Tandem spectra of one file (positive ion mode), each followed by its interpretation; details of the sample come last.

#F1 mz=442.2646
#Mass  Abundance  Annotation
70.068  9.7
86.094  3.9
143.113  3.8
155.081  11.1  C7H11N2O2+
169.133  30.2  C9H17N2O+
173.091  11.6
175.105  7.4
197.129  30.6  C10H17N2O2+
227.140  4.2  C11H19N2O3+
254.148  29.3  C7H20N5O5+
268.168  25.3
270.198  4.6  C17H24N3+
272.156  100.0  C7H22N5O6+
329.181  51.2  C14H25N4O5+
329.204  9.8
339.237  54.0
367.239  48.3
442.263  76.4  C20H36N5O6+ precursor
-> [M+H]+ of C20H35N5O6; a weak lead is CCC(C)C(N)C(=O)N1CCCC1C(=O)NCC(=O)NC(C(=O)NCC(=O)O)C(C)C or something close to it. RT = 11.2 min

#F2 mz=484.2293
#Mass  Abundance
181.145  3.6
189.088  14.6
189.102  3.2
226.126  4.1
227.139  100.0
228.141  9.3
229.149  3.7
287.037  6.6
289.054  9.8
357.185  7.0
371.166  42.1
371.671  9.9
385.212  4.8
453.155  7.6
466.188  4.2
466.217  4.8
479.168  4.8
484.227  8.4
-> Candidate ion formulas, none certain: C26H34N3O4S+ 0.13. RT = 11.3 min

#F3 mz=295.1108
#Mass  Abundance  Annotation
203.074  3.3
231.112  100.0  C13H15N2O2+ (loss of CH4OS)
231.141  3.3
247.106  8.8
249.120  30.2
277.137  3.4
295.112  55.1  C14H19N2O3S+ precursor
-> Best ion formula, uncertain: C14H19N2O3S+. RT = 11.2 min

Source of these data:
Acquired on: TripleTOF 5600
Sample metadata: run type: medium control; treatment: 5.13 M NaCl; material: culture medium; method: TripleTOF 5600+ positive, Phenyl-Hexyl nanoLC
Study: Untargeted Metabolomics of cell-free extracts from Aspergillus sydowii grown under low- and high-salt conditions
Tags: untargeted metabolomics, exometabolome, aspergillus
Accession: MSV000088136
